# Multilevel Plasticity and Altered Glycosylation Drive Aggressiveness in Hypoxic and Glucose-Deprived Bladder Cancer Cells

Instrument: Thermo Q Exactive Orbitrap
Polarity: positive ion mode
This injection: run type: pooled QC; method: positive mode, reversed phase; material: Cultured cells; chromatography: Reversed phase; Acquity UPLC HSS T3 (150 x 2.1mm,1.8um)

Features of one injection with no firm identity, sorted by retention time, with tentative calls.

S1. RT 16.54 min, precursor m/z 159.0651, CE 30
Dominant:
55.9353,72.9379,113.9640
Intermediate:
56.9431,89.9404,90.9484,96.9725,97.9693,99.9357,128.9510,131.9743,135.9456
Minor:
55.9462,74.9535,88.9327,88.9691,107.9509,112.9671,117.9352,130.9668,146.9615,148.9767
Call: Ion formula probably C7H11O4+. A better scan would help confirm this. Some main peaks are unassigned, so the spectrum may be mixed. The spectrum may be mixed.

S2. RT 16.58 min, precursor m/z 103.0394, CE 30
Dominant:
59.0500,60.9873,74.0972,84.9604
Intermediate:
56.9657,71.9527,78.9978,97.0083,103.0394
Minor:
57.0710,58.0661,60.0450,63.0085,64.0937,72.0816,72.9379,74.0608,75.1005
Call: Ion formula probably C4H7O3+. This spectrum alone may not be enough to confirm it.

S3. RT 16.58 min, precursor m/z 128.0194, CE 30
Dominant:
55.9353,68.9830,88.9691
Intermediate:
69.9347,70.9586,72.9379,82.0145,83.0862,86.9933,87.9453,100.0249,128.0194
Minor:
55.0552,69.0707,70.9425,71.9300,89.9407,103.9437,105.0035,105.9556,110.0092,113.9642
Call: Precursor loses CO to 100.0249, CH2O2 to 82.0145. No formula scored well. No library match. The spectrum may be mixed.

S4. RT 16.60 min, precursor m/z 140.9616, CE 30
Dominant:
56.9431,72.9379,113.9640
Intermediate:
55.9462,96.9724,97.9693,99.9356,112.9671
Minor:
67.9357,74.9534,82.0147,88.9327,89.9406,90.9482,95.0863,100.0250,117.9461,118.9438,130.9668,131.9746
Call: Reads as inorganic or metal-containing ion. (p = 0.80)

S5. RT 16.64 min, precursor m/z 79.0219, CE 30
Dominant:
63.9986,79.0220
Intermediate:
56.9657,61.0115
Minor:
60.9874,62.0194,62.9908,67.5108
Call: Ion formula probably C2H7OS+. (p = 0.90).
Candidates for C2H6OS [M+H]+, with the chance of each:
  Dimethyl sulfoxide, C[S+](C)[O-] (0.40)
  2-Mercaptoethanol, OCCS (0.04)
  something else (0.56)
Fragment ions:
  79.0220 = C2H7OS+ (precursor)
  61.0115 = C2H5S+ (H2O lost)

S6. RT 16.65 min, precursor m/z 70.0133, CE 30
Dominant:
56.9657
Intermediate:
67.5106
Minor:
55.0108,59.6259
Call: Reads as inorganic or metal-containing ion. A better scan would help confirm this. (p = 0.78)

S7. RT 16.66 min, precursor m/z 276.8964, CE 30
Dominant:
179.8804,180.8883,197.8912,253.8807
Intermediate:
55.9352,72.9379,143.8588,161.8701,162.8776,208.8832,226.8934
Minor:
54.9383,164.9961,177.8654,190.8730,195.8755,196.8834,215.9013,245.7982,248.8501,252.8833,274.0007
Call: Reads as inorganic or metal-containing ion. (p = 0.80)

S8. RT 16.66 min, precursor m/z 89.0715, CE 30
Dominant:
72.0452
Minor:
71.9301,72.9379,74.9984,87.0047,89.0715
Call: Likely formula C3H8N2O ([M+H]+, ion C3H9N2O+). (p = 0.79) The spectrum may be mixed.
Candidates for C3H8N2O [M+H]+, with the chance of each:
  1,1-Dimethylurea, CN(C)C(N)=O (0.07)
  beta-alaninamide, NCCC(N)=O (0.07)
  something else (0.86)
Fragment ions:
  89.0715 = C3H9N2O+ (precursor)
  72.0452 = C3H6NO+ (NH3 lost)

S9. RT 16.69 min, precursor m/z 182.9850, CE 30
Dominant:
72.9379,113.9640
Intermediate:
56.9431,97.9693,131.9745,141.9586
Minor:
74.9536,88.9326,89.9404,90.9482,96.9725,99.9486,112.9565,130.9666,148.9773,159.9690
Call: Reads as inorganic or metal-containing ion. (p = 0.80)

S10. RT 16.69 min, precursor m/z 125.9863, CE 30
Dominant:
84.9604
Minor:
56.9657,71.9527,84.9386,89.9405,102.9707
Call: Reads as inorganic or metal-containing ion. (p = 0.80)

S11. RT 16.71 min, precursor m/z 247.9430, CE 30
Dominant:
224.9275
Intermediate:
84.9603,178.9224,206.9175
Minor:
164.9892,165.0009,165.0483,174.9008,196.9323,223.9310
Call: Reads as inorganic or metal-containing ion. (p = 0.80)

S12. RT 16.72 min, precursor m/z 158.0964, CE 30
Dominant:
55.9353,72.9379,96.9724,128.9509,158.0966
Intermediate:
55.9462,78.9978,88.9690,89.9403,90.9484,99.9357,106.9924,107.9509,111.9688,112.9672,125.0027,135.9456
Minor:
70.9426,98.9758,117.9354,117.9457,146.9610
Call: Ion formula probably C11H12N+. Possibly formed in the source. Some main peaks are unassigned, so the spectrum may be mixed. The spectrum may be mixed.

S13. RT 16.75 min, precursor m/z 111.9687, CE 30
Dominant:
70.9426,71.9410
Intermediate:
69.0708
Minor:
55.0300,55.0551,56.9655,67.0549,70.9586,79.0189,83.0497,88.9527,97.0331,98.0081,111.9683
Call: No formula scored well. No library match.

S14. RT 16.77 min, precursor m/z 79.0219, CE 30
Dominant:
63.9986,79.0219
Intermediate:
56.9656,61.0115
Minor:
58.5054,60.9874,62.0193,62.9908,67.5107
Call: Ion formula probably C2H7OS+. (p = 0.90).
Candidates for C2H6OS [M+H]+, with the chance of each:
  Dimethyl sulfoxide, C[S+](C)[O-] (0.40)
  2-Mercaptoethanol, OCCS (0.04)
  something else (0.56)
Fragment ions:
  79.0219 = C2H7OS+ (precursor)
  61.0115 = C2H5S+ (H2O lost)

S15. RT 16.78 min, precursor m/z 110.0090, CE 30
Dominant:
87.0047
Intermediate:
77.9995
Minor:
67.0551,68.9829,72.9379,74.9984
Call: Probably not a sample metabolite as such: magnesium adduct ion, MgC3H4NO2+. (p = 0.76) The spectrum may be mixed.

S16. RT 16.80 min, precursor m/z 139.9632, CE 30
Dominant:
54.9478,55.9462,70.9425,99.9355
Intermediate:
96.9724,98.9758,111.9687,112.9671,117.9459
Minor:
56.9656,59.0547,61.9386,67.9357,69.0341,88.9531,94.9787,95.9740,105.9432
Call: Reads as inorganic or metal-containing ion. (p = 0.80)

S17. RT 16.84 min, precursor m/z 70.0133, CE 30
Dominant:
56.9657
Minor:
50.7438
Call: Reads as inorganic or metal-containing ion. A better scan would help confirm this. (p = 0.78)

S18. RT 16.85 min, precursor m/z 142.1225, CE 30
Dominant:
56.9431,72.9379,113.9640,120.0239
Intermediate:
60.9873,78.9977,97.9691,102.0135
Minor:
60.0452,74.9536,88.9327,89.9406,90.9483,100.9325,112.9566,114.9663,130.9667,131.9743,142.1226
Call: Ion formula probably C8H16NO+. This spectrum alone may not be enough to confirm it. Some main peaks are unassigned, so the spectrum may be mixed. The spectrum may be mixed.

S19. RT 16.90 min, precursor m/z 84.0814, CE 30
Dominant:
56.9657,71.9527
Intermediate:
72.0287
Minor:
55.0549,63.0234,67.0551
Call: By mass alone: 67.0551 C5H7+, 55.0549 C4H7+. No formula scored well. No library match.

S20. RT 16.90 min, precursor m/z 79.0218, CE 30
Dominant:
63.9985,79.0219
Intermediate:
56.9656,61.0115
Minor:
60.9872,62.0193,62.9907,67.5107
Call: Ion formula probably C2H7OS+. (p = 0.90).
Candidates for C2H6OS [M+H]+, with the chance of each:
  Dimethyl sulfoxide, C[S+](C)[O-] (0.40)
  2-Mercaptoethanol, OCCS (0.04)
  something else (0.56)
Fragment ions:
  79.0219 = C2H7OS+ (precursor)
  62.9907 = CH3OS+ (CH4 lost)
  61.0115 = C2H5S+ (H2O lost)

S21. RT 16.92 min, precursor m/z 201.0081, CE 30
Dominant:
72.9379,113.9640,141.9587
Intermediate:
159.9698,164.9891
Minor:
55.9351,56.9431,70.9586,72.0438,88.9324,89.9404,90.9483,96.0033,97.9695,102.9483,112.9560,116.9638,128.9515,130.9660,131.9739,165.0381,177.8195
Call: Reads as inorganic or metal-containing ion. (p = 0.80)

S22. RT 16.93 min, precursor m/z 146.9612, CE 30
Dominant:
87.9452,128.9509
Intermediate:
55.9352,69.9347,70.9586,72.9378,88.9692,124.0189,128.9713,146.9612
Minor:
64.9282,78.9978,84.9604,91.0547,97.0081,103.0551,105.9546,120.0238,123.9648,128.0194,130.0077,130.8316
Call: Reads as inorganic or metal-containing ion. (p = 0.80) The spectrum may be mixed.
